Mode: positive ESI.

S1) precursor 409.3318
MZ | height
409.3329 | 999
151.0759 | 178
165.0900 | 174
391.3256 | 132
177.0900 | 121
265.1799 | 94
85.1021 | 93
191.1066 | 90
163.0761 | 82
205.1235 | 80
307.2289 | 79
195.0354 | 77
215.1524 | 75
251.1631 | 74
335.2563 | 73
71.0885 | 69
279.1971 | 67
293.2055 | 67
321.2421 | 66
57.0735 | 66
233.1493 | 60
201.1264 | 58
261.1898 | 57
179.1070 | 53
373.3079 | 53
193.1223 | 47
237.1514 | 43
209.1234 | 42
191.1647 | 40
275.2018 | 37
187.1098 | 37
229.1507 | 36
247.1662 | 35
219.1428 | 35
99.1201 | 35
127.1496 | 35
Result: Ion formula probably C25H45O4+. A better scan would help confirm this. Retention time: 5.0 min.

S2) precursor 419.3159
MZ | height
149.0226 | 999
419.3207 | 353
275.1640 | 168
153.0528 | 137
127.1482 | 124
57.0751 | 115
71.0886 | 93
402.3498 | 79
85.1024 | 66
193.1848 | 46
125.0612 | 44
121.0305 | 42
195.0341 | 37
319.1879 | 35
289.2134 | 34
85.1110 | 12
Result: C26H43O4+; most likely C26H42O4 as [M+H]+. No structure assigned. Class: Benzene and substituted derivatives. A better scan would help confirm this. (p = 0.81). Retention time: 5.0 min.
Annotated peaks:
m/z 127.1482 C9H19+
m/z 149.0226 C8H5O3+
m/z 275.1640 C17H23O3+
m/z 419.3207 precursor
Ranked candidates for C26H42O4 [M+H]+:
Diisononyl phthalate, CC(C)CCCCCCOC(=O)c1ccccc1C(=O)OCCCCCCC(C)C, p=0.12
bis(3,4,4-trimethylhexyl) benzene-1,2-dicarboxylate, CCC(C)(C)C(C)CCOC(=O)c1ccccc1C(=O)OCCC(C)C(C)(C)CC, p=0.07
Dinonyl phthalate, CCCCCCCCCOC(=O)c1ccccc1C(=O)OCCCCCCCCC, p=0.07
bis(4,6-dimethylheptyl) benzene-1,2-dicarboxylate, CC(C)CC(C)CCCOC(=O)c1ccccc1C(=O)OCCCC(C)CC(C)C, p=0.06
Octyl decyl phthalate, CCCCCCCCCCOC(=O)c1ccccc1C(=O)OCCCCCCCC, p=0.06
not listed, p=0.62

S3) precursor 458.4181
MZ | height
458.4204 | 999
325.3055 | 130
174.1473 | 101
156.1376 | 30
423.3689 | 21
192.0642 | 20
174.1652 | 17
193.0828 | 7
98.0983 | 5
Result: Ion formula probably C27H56NO4+. A better scan would help confirm this. Retention time: 5.0 min.

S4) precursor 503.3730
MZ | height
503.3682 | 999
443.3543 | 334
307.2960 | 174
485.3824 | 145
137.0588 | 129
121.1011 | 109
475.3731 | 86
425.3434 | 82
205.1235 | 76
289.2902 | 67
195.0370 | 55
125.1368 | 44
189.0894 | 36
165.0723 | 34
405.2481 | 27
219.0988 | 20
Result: Neutral losses: C2H4O2 to 443.3543. Fragments with one fitting formula: 121.1011 C9H13+. No formula scored well. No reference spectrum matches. Retention time: 5.0 min.

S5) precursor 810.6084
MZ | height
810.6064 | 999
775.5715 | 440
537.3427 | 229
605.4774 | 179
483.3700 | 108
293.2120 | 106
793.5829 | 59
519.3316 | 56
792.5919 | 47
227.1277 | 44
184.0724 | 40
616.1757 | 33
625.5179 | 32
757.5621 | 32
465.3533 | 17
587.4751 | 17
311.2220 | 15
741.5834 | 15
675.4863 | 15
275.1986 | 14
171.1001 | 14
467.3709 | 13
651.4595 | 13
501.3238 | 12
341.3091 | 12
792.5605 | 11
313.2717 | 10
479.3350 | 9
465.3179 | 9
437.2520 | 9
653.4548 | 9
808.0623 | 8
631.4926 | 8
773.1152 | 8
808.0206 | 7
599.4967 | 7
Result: Neutral losses: NH3 to 793.5829, H2O + NH3 to 775.5715. No formula scored well. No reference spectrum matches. Retention time: 5.0 min.

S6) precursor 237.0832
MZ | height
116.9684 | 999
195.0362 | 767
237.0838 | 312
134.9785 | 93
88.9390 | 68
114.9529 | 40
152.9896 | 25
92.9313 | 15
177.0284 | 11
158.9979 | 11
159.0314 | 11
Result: Probably not a sample metabolite as such: calcium adduct ion, CaC8H21O3S+. (p = 0.93). Retention time: 5.0 min.

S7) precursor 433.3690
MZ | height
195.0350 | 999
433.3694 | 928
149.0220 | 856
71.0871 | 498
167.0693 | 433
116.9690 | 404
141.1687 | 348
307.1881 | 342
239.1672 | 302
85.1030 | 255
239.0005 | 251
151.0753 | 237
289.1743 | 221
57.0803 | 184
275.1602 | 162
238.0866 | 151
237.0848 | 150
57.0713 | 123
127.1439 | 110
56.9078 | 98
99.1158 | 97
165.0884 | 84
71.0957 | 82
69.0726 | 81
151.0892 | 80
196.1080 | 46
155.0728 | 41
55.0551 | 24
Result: Ion formula probably C28H49O3+. A better scan would help confirm this. Retention time: 5.0 min.

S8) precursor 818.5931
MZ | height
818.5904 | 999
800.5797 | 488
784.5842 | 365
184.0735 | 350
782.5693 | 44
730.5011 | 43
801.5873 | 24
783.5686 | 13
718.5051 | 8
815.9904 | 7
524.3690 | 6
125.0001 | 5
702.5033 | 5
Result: Tentatively the lipid PC 36:2;O2 (C44H84NO10P, [M+H]+). (p = 0.56). Retention time: 5.1 min.
Annotated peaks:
m/z 184.0735 C5H15NO4P+
m/z 730.5011 C39H73NO9P+ (C5H12O lost)
m/z 782.5693 C44H81NO8P+ (2 H2O lost)
m/z 800.5797 C44H83NO9P+ (H2O lost)
m/z 818.5904 precursor

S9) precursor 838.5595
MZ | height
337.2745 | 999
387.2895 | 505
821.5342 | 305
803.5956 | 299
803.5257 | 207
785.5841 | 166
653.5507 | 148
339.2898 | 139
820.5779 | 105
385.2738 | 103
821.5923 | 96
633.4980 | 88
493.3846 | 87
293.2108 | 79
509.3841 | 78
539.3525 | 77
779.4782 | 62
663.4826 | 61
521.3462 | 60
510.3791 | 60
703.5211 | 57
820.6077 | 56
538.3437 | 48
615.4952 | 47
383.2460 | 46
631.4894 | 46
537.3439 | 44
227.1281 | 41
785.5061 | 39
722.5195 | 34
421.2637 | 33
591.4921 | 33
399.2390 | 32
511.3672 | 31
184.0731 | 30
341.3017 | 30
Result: Ion formula probably C46H81NO10P+. This ion alone may not settle the call. (p = 0.79). Retention time: 5.1 min.
Annotated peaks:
m/z 227.1281 C12H19O4+
m/z 293.2108 C18H29O3+
m/z 337.2745 C21H37O3+
m/z 339.2898 C21H39O3+
m/z 387.2895 C25H39O3+
m/z 509.3841 C30H53O6+
m/z 510.3791 C29H52NO6+
m/z 521.3462 C30H49O7+
m/z 539.3525 C30H52O6P+
m/z 631.4894 C39H68O4P+
m/z 803.5257 C46H76O9P+ (H2O + NH3 lost)
m/z 821.5342 C46H78O10P+ (NH3 lost)

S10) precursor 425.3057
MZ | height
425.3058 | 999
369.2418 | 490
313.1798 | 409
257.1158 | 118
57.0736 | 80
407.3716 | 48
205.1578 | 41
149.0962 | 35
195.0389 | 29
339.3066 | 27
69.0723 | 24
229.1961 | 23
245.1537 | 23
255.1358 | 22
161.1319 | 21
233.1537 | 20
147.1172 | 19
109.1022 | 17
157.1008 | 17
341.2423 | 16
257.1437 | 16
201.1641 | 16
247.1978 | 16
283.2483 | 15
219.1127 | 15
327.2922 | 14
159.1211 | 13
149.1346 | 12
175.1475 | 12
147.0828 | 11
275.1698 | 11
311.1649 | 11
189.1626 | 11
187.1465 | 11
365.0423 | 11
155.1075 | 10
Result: Ion formula probably C28H41O3+. (p = 0.72). Retention time: 5.1 min.
Annotated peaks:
m/z 149.0962 C10H13O+
m/z 161.1319 C12H17+
m/z 205.1578 C14H21O+
m/z 229.1961 C17H25+
m/z 233.1537 C15H21O2+
m/z 245.1537 C16H21O2+
m/z 313.1798 C20H25O3+
m/z 339.3066 C25H39+ (C3H2O3 lost)
m/z 369.2418 C24H33O3+ (C4H8 lost)
m/z 425.3058 precursor

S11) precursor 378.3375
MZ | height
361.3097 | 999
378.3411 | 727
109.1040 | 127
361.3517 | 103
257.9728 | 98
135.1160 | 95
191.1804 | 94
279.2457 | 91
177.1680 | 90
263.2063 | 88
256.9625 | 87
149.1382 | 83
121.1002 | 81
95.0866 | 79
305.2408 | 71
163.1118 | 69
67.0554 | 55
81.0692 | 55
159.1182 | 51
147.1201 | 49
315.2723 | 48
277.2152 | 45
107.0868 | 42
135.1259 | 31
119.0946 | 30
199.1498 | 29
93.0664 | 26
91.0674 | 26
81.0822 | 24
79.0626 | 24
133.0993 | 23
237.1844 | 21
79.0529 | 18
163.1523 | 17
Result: Formula candidates: C24H44NO2+ 0.77. Top candidate: [M+H]+ of C24H43NO2. Under C24H44NO2+: fragment formulas: 361.3097 C24H41O2+, 277.2152 C18H29O2+, 191.1804 C14H23+, 163.1118 C11H15O+, 135.1160 C10H15+, 95.0866 C7H11+, 81.0692 C6H9+. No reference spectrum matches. Retention time: 5.2 min.

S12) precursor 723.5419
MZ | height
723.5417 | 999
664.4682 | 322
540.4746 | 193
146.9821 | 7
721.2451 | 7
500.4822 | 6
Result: Tentatively the lipid SM 34:2;O2 (C39H77N2O6P, [M+Na]+). (p = 0.55). Retention time: 5.3 min.
Annotated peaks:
m/z 540.4746 C34H63NNaO2+
m/z 664.4682 C36H68NNaO6P+ (C3H9N lost)
m/z 723.5417 precursor

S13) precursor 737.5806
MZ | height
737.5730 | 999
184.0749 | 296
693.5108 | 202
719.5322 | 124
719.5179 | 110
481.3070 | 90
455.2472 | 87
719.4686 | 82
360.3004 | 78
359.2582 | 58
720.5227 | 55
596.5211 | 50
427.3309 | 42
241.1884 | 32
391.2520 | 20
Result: Likely the lipid PC 31:0 (C39H78NO8P, [M+NH4]+). Retention time: 5.3 min.

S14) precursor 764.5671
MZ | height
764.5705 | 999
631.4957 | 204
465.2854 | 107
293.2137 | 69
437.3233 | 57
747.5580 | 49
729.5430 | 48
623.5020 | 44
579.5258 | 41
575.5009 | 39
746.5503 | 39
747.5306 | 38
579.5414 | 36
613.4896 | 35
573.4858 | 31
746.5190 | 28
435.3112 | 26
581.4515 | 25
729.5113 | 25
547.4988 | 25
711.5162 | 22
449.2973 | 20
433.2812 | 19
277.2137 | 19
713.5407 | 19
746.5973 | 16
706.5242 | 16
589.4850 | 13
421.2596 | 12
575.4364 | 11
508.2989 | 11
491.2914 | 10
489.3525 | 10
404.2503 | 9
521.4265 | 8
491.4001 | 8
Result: Ion formula probably C41H80N3NaO6P+. This ion alone may not settle the call. Retention time: 5.3 min.

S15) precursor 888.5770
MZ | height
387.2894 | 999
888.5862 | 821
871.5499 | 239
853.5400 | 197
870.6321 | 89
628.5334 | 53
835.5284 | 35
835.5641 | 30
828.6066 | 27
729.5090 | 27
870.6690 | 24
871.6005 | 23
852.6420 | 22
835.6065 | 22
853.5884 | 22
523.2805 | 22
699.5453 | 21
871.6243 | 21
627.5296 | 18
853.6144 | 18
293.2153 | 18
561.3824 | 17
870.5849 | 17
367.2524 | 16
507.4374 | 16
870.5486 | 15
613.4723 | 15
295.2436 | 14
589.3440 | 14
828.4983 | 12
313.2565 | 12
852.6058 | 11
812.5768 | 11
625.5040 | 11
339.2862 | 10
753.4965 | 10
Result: Neutral losses: NH3 to 871.5499, H2O + NH3 to 853.5400. No formula scored well. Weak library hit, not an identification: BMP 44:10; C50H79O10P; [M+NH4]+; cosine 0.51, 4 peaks. Retention time: 5.3 min.

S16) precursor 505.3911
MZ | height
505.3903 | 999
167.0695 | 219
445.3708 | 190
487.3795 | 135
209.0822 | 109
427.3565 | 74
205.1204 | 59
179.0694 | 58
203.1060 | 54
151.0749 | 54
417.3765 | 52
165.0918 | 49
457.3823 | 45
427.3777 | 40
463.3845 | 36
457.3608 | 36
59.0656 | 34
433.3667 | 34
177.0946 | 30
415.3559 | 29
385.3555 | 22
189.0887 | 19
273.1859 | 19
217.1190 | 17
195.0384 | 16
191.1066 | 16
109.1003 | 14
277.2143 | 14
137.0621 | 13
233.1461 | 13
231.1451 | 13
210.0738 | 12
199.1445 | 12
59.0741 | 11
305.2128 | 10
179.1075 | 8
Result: Neutral losses: H2O to 487.3795, C2H4O2 to 445.3708. No formula scored well. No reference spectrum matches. Retention time: 5.4 min.

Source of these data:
Source given for the study: Homo sapiens/Rattus norvegicus
Study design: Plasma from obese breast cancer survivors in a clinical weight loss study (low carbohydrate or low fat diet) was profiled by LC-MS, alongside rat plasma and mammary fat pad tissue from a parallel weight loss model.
Run details: method: QTOF positive mode
Dataset: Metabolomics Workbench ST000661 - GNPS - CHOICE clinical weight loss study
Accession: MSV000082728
